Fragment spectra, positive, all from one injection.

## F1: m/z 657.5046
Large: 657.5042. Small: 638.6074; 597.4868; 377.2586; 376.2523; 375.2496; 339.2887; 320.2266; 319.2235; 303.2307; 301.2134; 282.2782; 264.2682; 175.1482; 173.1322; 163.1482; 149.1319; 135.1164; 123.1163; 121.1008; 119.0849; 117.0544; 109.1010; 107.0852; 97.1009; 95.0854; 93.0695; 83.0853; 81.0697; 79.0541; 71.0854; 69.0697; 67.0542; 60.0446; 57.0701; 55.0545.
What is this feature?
Best ion formula, uncertain: C39H70NaO6+. RT 10.2 min.
Assigned peaks: 55.0545: C4H7+; 57.0701: C4H9+; 67.0542: C5H7+; 69.0697: C5H9+; 71.0854: C5H11+; 79.0541: C6H7+; 81.0697: C6H9+; 83.0853: C6H11+; 93.0695: C7H9+; 95.0854: C7H11+; 97.1009: C7H13+; 107.0852: C8H11+; 109.1010: C8H13+; 117.0544: C5H9O3+; 119.0849: C9H11+; 121.1008: C9H13+; 123.1163: C9H15+; 135.1164: C10H15+; 149.1319: C11H17+; 163.1482: C12H19+; 173.1322: C13H17+; 175.1482: C13H19+; 301.2134: C18H30NaO2+; 303.2307: C20H31O2+; 319.2235: C18H32NaO3+; 339.2887: C21H39O3+; 375.2496: C21H36NaO4+; 597.4868: C39H65O4+; 657.5042: C39H70NaO6+ (precursor)

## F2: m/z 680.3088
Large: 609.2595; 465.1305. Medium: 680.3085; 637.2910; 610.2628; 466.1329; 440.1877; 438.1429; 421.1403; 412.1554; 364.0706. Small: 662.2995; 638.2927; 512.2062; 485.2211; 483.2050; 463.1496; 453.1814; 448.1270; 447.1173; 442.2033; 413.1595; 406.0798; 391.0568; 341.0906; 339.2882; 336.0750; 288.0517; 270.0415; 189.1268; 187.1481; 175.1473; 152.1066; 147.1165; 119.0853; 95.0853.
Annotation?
By mass alone: 147.1165 C11H15+, 119.0853 C9H11+. RT 10.2 min.

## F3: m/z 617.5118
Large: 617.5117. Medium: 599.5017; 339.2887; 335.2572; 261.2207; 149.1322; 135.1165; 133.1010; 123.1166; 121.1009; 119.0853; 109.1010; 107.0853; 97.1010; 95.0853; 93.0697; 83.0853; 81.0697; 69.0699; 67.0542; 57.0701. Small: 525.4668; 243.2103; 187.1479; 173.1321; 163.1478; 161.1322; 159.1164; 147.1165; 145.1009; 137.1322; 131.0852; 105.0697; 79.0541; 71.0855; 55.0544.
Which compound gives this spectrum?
Best ion formula, uncertain: C39H69O5+. RT 10.2 min.
Assigned peaks: 55.0544: C4H7+; 57.0701: C4H9+; 67.0542: C5H7+; 69.0699: C5H9+; 71.0855: C5H11+; 79.0541: C6H7+; 81.0697: C6H9+; 83.0853: C6H11+; 93.0697: C7H9+; 95.0853: C7H11+; 97.1010: C7H13+; 105.0697: C8H9+; 107.0853: C8H11+; 109.1010: C8H13+; 119.0853: C9H11+; 121.1009: C9H13+; 123.1166: C9H15+; 131.0852: C10H11+; 133.1010: C10H13+; 135.1165: C10H15+; 137.1322: C10H17+; 145.1009: C11H13+; 147.1165: C11H15+; 149.1322: C11H17+; 159.1164: C12H15+; 161.1322: C12H17+; 163.1478: C12H19+; 173.1321: C13H17+; 187.1479: C14H19+; 243.2103: C18H27+; 261.2207: C18H29O+; 335.2572: C21H35O3+; 339.2887: C21H39O3+; 525.4668: C36H61O2+; 599.5017: C39H67O4+; 617.5117: C39H69O5+ (precursor)

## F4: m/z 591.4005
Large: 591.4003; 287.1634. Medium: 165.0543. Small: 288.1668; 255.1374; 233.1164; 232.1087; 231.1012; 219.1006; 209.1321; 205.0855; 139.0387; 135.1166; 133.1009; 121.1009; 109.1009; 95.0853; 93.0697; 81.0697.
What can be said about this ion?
Likely formula C36H56O5 ([M+Na]+, ion C36H56NaO5+). This ion alone may not settle the call. RT 10.1 min.
Assigned peaks: 81.0697: C6H9+; 133.1009: C10H13+; 135.1166: C10H15+; 139.0387: C7H7O3+; 165.0543: C9H9O3+; 205.0855: C12H13O3+; 209.1321: C16H17+; 231.1012: C14H15O3+; 255.1374: C17H19O2+; 287.1634: C18H23O3+; 591.4003: C36H56NaO5+ (precursor)

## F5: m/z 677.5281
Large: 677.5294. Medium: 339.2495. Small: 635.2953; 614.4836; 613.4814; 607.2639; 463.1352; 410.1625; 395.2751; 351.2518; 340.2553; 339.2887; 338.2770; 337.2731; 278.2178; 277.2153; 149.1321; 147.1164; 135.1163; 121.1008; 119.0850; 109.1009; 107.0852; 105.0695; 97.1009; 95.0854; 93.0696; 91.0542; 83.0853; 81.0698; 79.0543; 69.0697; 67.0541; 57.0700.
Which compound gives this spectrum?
Best ion formula, uncertain: C39H74NaO7+. This scan alone may not settle the call. RT 10.1 min.
Assigned peaks: 57.0700: C4H9+; 67.0541: C5H7+; 69.0697: C5H9+; 79.0543: C6H7+; 81.0698: C6H9+; 83.0853: C6H11+; 91.0542: C7H7+; 93.0696: C7H9+; 95.0854: C7H11+; 97.1009: C7H13+; 105.0695: C8H9+; 107.0852: C8H11+; 109.1009: C8H13+; 119.0850: C9H11+; 121.1008: C9H13+; 135.1163: C10H15+; 147.1164: C11H15+; 149.1321: C11H17+; 277.2153: C18H29O2+; 337.2731: C21H37O3+; 339.2495: C18H36NaO4+; 339.2887: C21H39O3+; 351.2518: C21H35O4+; 395.2751: C21H40NaO5+; 677.5294: C39H74NaO7+ (precursor)

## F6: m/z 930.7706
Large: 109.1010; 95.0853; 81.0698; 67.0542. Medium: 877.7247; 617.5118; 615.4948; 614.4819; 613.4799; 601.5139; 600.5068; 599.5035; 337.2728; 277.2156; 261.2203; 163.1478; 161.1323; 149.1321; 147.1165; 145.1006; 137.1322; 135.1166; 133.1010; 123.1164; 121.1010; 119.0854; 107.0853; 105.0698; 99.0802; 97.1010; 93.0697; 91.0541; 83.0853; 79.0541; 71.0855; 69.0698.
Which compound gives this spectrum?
Likely formula C57H100O8 ([M+NH4]+, ion C57H104NO8+). RT 10.1 min.
Assigned peaks: 67.0542: C5H7+; 69.0698: C5H9+; 71.0855: C5H11+; 79.0541: C6H7+; 81.0698: C6H9+; 83.0853: C6H11+; 91.0541: C7H7+; 93.0697: C7H9+; 95.0853: C7H11+; 97.1010: C7H13+; 99.0802: C6H11O+; 105.0698: C8H9+; 107.0853: C8H11+; 109.1010: C8H13+; 119.0854: C9H11+; 121.1010: C9H13+; 123.1164: C9H15+; 133.1010: C10H13+; 135.1166: C10H15+; 137.1322: C10H17+; 145.1006: C11H13+; 147.1165: C11H15+; 149.1321: C11H17+; 161.1323: C12H17+; 163.1478: C12H19+; 261.2203: C18H29O+; 277.2156: C18H29O2+; 337.2728: C21H37O3+; 599.5035: C39H67O4+; 613.4799: C39H65O5+; 617.5118: C39H69O5+; 877.7247: C57H97O6+

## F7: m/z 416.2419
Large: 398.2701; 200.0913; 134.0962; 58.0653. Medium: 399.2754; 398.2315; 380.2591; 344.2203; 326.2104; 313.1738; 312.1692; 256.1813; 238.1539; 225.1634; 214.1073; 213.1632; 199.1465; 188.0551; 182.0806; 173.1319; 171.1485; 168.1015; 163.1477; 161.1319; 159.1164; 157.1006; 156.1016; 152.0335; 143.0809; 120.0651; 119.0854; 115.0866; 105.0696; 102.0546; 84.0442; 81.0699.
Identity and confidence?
Likely formula C24H33NO5 ([M+H]+, ion C24H34NO5+). This scan alone may not settle the call. RT 10.2 min.
Assigned peaks: 58.0653: C3H8N+; 81.0699: C6H9+; 84.0442: C4H6NO+; 102.0546: C4H8NO2+; 105.0696: C8H9+; 119.0854: C9H11+; 120.0651: C4H10NO3+; 134.0962: C9H12N+; 152.0335: C7H6NO3+; 156.1016: C8H14NO2+; 157.1006: C12H13+; 159.1164: C12H15+; 161.1319: C12H17+; 163.1477: C12H19+; 168.1015: C9H14NO2+; 173.1319: C13H17+; 182.0806: C9H12NO3+; 188.0551: C7H10NO5+; 200.0913: C9H14NO4+; 213.1632: C16H21+; 214.1073: C10H16NO4+; 225.1634: C17H21+; 256.1813: C18H24O+•; 326.2104: C21H28NO2+; 344.2203: C21H30NO3+; 398.2315: C24H32NO4+

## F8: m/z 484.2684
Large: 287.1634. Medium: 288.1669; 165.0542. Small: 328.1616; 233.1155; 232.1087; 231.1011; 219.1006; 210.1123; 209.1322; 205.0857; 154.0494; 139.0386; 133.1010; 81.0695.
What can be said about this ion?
By mass alone: 154.0494 C7H8NO3+, 139.0386 C7H7O3+, 133.1010 C10H13+. RT 10.2 min.

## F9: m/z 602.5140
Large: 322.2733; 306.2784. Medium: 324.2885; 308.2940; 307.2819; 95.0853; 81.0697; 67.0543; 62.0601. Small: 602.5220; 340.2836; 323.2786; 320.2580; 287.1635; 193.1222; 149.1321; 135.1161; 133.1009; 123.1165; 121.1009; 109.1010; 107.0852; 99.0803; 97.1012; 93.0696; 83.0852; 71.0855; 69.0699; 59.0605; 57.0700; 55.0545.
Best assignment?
Best ion formula, uncertain: C38H68NO4+. This scan alone may not settle the call. RT 10.1 min.
Assigned peaks: 62.0601: C2H8NO+; 67.0543: C5H7+; 69.0699: C5H9+; 71.0855: C5H11+; 81.0697: C6H9+; 83.0852: C6H11+; 93.0696: C7H9+; 95.0853: C7H11+; 97.1012: C7H13+; 107.0852: C8H11+; 109.1010: C8H13+; 121.1009: C9H13+; 123.1165: C9H15+; 135.1161: C10H15+; 306.2784: C20H36NO+; 308.2940: C20H38NO+; 322.2733: C20H36NO2+; 324.2885: C20H38NO2+; 340.2836: C20H38NO3+

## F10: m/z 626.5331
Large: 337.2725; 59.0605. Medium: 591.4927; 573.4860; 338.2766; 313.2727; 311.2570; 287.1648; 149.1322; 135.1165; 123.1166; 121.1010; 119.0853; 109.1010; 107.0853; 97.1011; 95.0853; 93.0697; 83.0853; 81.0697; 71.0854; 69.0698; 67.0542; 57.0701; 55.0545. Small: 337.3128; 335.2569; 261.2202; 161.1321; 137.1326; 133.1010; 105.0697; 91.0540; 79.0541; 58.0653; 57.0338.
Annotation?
Best ion formula, uncertain: C37H72NO6+. RT 10.1 min.
Assigned peaks: 55.0545: C4H7+; 57.0338: C3H5O+; 57.0701: C4H9+; 67.0542: C5H7+; 69.0698: C5H9+; 71.0854: C5H11+; 79.0541: C6H7+; 81.0697: C6H9+; 83.0853: C6H11+; 93.0697: C7H9+; 95.0853: C7H11+; 97.1011: C7H13+; 107.0853: C8H11+; 109.1010: C8H13+; 119.0853: C9H11+; 121.1010: C9H13+; 123.1166: C9H15+; 133.1010: C10H13+; 135.1165: C10H15+; 137.1326: C10H17+; 149.1322: C11H17+; 161.1321: C12H17+; 261.2202: C18H29O+; 311.2570: C19H35O3+; 313.2727: C19H37O3+; 335.2569: C21H35O3+; 337.2725: C21H37O3+; 573.4860: C37H65O4+

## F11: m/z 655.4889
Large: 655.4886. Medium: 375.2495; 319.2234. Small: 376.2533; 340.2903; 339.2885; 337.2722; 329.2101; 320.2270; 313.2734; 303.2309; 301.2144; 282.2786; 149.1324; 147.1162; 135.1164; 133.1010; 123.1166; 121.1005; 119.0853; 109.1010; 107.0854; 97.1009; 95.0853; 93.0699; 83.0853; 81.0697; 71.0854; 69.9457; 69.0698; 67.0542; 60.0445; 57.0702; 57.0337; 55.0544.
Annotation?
Best ion formula, uncertain: C39H68NaO6+. RT 10.2 min.
Assigned peaks: 55.0544: C4H7+; 57.0702: C4H9+; 67.0542: C5H7+; 69.0698: C5H9+; 71.0854: C5H11+; 81.0697: C6H9+; 83.0853: C6H11+; 93.0699: C7H9+; 95.0853: C7H11+; 97.1009: C7H13+; 107.0854: C8H11+; 109.1010: C8H13+; 119.0853: C9H11+; 121.1005: C9H13+; 123.1166: C9H15+; 133.1010: C10H13+; 135.1164: C10H15+; 147.1162: C11H15+; 149.1324: C11H17+; 303.2309: C20H31O2+; 313.2734: C19H37O3+; 319.2234: C18H32NaO3+; 329.2101: C21H29O3+; 337.2722: C21H37O3+; 339.2885: C21H39O3+; 375.2495: C21H36NaO4+; 655.4886: C39H68NaO6+ (precursor)

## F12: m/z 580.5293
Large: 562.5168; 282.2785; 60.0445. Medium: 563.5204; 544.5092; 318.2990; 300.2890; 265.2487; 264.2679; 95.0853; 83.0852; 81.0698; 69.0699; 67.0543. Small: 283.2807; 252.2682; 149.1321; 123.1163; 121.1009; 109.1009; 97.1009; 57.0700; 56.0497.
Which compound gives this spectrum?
Tentatively the lipid Cer 36:2;O3 (C36H69NO4, [M+H]+). RT 10.1 min.
Assigned peaks: 56.0497: C3H6N+; 57.0700: C4H9+; 60.0445: C2H6NO+; 67.0543: C5H7+; 69.0699: C5H9+; 81.0698: C6H9+; 83.0852: C6H11+; 95.0853: C7H11+; 97.1009: C7H13+; 109.1009: C8H13+; 121.1009: C9H13+; 123.1163: C9H15+; 149.1321: C11H17+; 264.2679: C18H34N+; 282.2785: C18H36NO+; 300.2890: C18H38NO2+; 318.2990: C18H40NO3+; 544.5092: C36H66NO2+; 562.5168: C36H68NO3+

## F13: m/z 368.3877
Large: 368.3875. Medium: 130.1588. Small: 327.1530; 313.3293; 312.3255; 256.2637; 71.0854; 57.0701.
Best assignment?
[M+H]+ of C24H49NO; a weak lead is N,N-dibutylhexadecanamide, CCCCCCCCCCCCCCCC(=O)N(CCCC)CCCC or something close to it. RT 10.2 min.
Assigned peaks: 57.0701: C4H9+; 71.0854: C5H11+; 130.1588: C8H20N+; 256.2637: C16H34NO+; 312.3255: C20H42NO+; 368.3875: C24H50NO+ (precursor)
Candidates for C24H49NO [M+H]+, with the chance of each: N,N-dibutylhexadecanamide, CCCCCCCCCCCCCCCC(=O)N(CCCC)CCCC (50%); not listed (50%)

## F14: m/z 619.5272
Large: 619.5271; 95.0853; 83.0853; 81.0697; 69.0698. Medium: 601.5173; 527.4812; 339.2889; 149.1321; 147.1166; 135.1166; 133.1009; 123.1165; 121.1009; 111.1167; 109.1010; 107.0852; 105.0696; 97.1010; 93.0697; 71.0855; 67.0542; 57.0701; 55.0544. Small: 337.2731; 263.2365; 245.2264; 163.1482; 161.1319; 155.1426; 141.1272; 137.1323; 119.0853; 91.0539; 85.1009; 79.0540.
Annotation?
Best ion formula, uncertain: C39H71O5+. RT 10.1 min.
Assigned peaks: 55.0544: C4H7+; 57.0701: C4H9+; 67.0542: C5H7+; 69.0698: C5H9+; 71.0855: C5H11+; 79.0540: C6H7+; 81.0697: C6H9+; 83.0853: C6H11+; 85.1009: C6H13+; 91.0539: C7H7+; 93.0697: C7H9+; 95.0853: C7H11+; 97.1010: C7H13+; 105.0696: C8H9+; 107.0852: C8H11+; 109.1010: C8H13+; 111.1167: C8H15+; 119.0853: C9H11+; 121.1009: C9H13+; 123.1165: C9H15+; 133.1009: C10H13+; 135.1166: C10H15+; 137.1323: C10H17+; 141.1272: C9H17O+; 147.1166: C11H15+; 149.1321: C11H17+; 155.1426: C10H19O+; 161.1319: C12H17+; 163.1482: C12H19+; 245.2264: C18H29+; 263.2365: C18H31O+; 337.2731: C21H37O3+; 339.2889: C21H39O3+; 527.4812: C36H63O2+; 601.5173: C39H69O4+; 619.5271: C39H71O5+ (precursor)

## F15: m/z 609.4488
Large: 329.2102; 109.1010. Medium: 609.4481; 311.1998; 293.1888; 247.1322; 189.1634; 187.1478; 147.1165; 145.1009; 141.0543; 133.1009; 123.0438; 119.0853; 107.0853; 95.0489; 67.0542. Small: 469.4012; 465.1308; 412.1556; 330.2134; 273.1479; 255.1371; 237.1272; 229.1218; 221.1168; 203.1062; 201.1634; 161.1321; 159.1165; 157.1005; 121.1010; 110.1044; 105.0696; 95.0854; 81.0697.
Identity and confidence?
Best ion formula, uncertain: C37H62NaO5+. This ion alone may not settle the call. RT 10.2 min.
Assigned peaks: 67.0542: C5H7+; 81.0697: C6H9+; 95.0489: C6H7O+; 95.0854: C7H11+; 105.0696: C8H9+; 107.0853: C8H11+; 109.1010: C8H13+; 119.0853: C9H11+; 121.1010: C9H13+; 123.0438: C7H7O2+; 133.1009: C10H13+; 141.0543: C7H9O3+; 145.1009: C11H13+; 147.1165: C11H15+; 157.1005: C12H13+; 159.1165: C12H15+; 161.1321: C12H17+; 187.1478: C14H19+; 189.1634: C14H21+; 201.1634: C15H21+; 221.1168: C13H17O3+; 247.1322: C15H19O3+; 255.1371: C17H19O2+; 273.1479: C17H21O3+; 293.1888: C21H25O+; 311.1998: C21H27O2+; 329.2102: C21H29O3+; 469.4012: C30H54NaO2+; 609.4481: C37H62NaO5+ (precursor)

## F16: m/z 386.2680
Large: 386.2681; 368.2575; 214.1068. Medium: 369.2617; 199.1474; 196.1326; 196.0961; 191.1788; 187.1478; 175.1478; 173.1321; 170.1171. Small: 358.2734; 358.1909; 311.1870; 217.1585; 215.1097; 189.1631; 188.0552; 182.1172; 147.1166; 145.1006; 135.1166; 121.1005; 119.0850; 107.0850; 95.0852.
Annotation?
Likely formula C24H35NO3 ([M+H]+, ion C24H36NO3+). RT 10.2 min.
Assigned peaks: 95.0852: C7H11+; 107.0850: C8H11+; 119.0850: C9H11+; 121.1005: C9H13+; 135.1166: C10H15+; 145.1006: C11H13+; 147.1166: C11H15+; 170.1171: C9H16NO2+; 173.1321: C13H17+; 175.1478: C13H19+; 182.1172: C10H16NO2+; 187.1478: C14H19+; 189.1631: C14H21+; 191.1788: C14H23+; 196.0961: C10H14NO3+; 196.1326: C11H18NO2+; 199.1474: C15H19+; 217.1585: C15H21O+; 358.2734: C23H36NO2+; 368.2575: C24H34NO2+; 386.2681: C24H36NO3+ (precursor)

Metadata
Source: Alternaria
Acquired on: Q Exactive
Preparation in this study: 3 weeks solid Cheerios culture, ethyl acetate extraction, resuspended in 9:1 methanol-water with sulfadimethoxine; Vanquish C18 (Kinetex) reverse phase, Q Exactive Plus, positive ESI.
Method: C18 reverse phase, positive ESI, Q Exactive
Extract: ethyl acetate
Time: 3 weeks
Material: fungal culture extract
Data set: Chemical and Genetic Fungal Diversity
